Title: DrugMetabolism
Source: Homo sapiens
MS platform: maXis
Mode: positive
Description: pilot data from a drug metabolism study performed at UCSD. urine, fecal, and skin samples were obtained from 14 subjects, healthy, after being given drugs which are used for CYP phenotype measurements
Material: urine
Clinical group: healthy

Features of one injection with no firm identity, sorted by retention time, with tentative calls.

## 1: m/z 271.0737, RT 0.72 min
Top (above 50% of base peak): [140.014	182.026 [C8H8NO2S+ from *Sc1cc(NC(C)=O)ccc1O]]
High (20-50%): [208.041 [C10H10NO2S+]	225.067 [C10H13N2O2S+]	271.075 [C11H15N2O4S+ precursor]]
Mid (5-20%): [166.031 [C8H8NOS+]	183.026	254.051	255.049]
Low (below 5%): [209.047]
Likely 3-(Cystein-S-yl)paracetamol, CC(=O)Nc1ccc(O)c(SCC(N)C(=O)O)c1 (C11H14N2O4S, [M+H]+). Likely class: Carboxylic acids and derivatives. Confidence 0.74.
Ranked candidates for C11H14N2O4S [M+H]+: 3-(Cystein-S-yl)paracetamol, CC(=O)Nc1ccc(O)c(SCC(N)C(=O)O)c1, p=74%; not listed, p=26%

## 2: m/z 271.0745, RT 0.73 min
Top (above 50% of base peak): [182.026 [C8H8NO2S+ from *Sc1cc(NC(C)=O)ccc1O]	208.041 [C10H10NO2S+]	271.073 [C11H15N2O4S+ precursor]]
High (20-50%): [140.013	225.071]
Mid (5-20%): [141.019	166.030	183.028	184.021	190.034	209.042	254.017	254.047 [C11H12NO4S+]]
Low (below 5%): [157.027	211.095 [C11H15O4+]	224.062]
Likely 3-(Cystein-S-yl)paracetamol, CC(=O)Nc1ccc(O)c(SCC(N)C(=O)O)c1 (C11H14N2O4S, [M+H]+). Likely class: Carboxylic acids and derivatives. Confidence 0.74.
Ranked candidates for C11H14N2O4S [M+H]+: 3-(Cystein-S-yl)paracetamol, CC(=O)Nc1ccc(O)c(SCC(N)C(=O)O)c1, p=74%; not listed, p=26%

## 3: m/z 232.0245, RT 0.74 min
Top (above 50% of base peak): [152.069 [C8H10NO2+]	232.027 [C8H10NO5S+ precursor]]
Mid (5-20%): [114.054 [C5H8NO2+]	153.071	154.075	190.977	205.003	221.899]
Low (below 5%): [188.984 [C6H5O5S+]]
Tentatively Paracetamol sulfate, CC(=O)Nc1ccc(OS(=O)(=O)O)cc1 (C8H9NO5S, [M+H]+). This scan alone may not settle the call. Confidence 0.53.
Ranked candidates for C8H9NO5S [M+H]+: Paracetamol sulfate, CC(=O)Nc1ccc(OS(=O)(=O)O)cc1, p=53%; not listed, p=47%

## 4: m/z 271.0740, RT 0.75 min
Top (above 50% of base peak): [140.012	182.025 [C8H8NO2S+ from *Sc1cc(NC(C)=O)ccc1O]	271.073 [C11H15N2O4S+ precursor]]
Mid (5-20%): [166.026	183.027	184.029	208.039	225.067 [C10H13N2O2S+]	254.039	254.901]
Low (below 5%): [150.017 [C7H4NO3+]	158.999	169.928	176.969	207.994	226.052 [C10H12NO3S+]	264.979]
Likely 3-(Cystein-S-yl)paracetamol, CC(=O)Nc1ccc(O)c(SCC(N)C(=O)O)c1 (C11H14N2O4S, [M+H]+). Likely class: Carboxylic acids and derivatives. Confidence 0.74.
Ranked candidates for C11H14N2O4S [M+H]+: 3-(Cystein-S-yl)paracetamol, CC(=O)Nc1ccc(O)c(SCC(N)C(=O)O)c1, p=74%; not listed, p=26%

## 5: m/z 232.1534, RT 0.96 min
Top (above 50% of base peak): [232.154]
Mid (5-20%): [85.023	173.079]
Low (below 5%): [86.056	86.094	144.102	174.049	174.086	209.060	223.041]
Composition C11H22NO4+; not identified further.

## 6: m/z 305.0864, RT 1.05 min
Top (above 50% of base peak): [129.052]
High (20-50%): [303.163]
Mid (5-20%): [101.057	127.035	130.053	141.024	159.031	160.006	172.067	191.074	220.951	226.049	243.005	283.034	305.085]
Composition C12H17O9+; not identified further. This scan alone may not settle the call. Some main peaks are unassigned, so the spectrum may be mixed.

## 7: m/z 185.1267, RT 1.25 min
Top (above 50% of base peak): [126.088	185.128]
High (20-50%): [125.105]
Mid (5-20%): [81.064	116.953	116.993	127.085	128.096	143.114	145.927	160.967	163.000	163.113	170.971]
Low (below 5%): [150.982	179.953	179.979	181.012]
Composition C9H17N2O2+; not identified further. This scan alone may not settle the call. Some main peaks are unassigned, so the spectrum may be mixed.

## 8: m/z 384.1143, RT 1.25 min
Top (above 50% of base peak): [252.072 [C9H10N5O4+]]
High (20-50%): [384.116 [C14H18N5O8+ precursor]]
Mid (5-20%): [83.018	137.065	164.916	188.051	192.051	234.070 [C7H12N3O6+]	236.988	253.074	289.912	294.081 [C11H12N5O5+]	360.826]
Low (below 5%): [279.863	359.900]
Tentatively S-N6-succinyladenosine, O=C(O)CC(Nc1ncnc2c1ncn2C1OC(CO)C(O)C1O)C(=O)O (C14H17N5O8, [M+H]+). Confidence 0.70.
Ranked candidates for C14H17N5O8 [M+H]+: S-N6-succinyladenosine, O=C(O)CC(Nc1ncnc2c1ncn2C1OC(CO)C(O)C1O)C(=O)O, p=70%; not listed, p=30%
